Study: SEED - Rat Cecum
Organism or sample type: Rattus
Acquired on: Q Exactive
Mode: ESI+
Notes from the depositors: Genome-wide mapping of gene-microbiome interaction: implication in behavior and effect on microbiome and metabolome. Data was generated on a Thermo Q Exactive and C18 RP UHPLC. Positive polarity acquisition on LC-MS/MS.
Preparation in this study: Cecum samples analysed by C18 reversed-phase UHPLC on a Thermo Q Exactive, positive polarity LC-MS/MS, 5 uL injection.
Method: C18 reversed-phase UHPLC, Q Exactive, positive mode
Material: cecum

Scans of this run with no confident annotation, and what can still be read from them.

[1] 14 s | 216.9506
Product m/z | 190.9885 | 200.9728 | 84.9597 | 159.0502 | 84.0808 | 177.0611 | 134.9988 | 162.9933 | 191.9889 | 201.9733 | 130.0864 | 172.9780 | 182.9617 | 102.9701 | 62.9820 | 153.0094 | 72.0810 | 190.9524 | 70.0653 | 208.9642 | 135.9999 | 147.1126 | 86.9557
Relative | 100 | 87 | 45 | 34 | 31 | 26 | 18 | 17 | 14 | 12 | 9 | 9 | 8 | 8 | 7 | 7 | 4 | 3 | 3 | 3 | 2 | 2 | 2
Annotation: No confident formula. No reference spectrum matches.

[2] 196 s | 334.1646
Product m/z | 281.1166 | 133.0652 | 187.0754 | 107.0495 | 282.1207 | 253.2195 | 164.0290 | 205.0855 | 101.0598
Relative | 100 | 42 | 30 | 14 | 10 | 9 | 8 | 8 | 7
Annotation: Likely formula C18H20O5 ([M+NH4]+, ion C18H24NO5+). Confidence 0.77.
Possible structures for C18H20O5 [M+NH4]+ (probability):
O=C(O)C(Cc1cccc(O)c1)C(CO)Cc1cccc(O)c1 (in silico) (14%)
other (86%)
Fragment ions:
101.0598 C5H9O2+
107.0495 C7H7O+
133.0652 C9H9O+
187.0754 C12H11O2+
205.0855 C12H13O3+
281.1166 C18H17O3+ (2 H2O + NH3 lost)

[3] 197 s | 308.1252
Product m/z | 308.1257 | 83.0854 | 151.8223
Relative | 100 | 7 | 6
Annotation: Likely formula C17H19NO3 ([M+Na]+, ion C17H19NNaO3+). A better scan would help confirm this. Confidence 0.71.
Possible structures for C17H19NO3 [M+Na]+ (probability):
Norcodeine, COc1ccc2c3c1OC1C(O)C=CC4C(C2)NCCC341 (25%)
other (75%)
Fragment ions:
83.0854 C6H11+
308.1257 precursor

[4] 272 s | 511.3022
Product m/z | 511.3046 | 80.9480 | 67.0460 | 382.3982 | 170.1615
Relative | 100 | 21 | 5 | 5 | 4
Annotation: Best ion formula, uncertain: C29H44NaO6+. This ion alone may not settle the call.

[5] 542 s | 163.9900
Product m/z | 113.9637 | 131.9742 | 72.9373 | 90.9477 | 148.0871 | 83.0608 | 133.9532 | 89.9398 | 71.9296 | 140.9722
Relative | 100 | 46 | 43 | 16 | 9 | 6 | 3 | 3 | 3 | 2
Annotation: Reads as inorganic or metal-containing ion. Confidence 0.80.
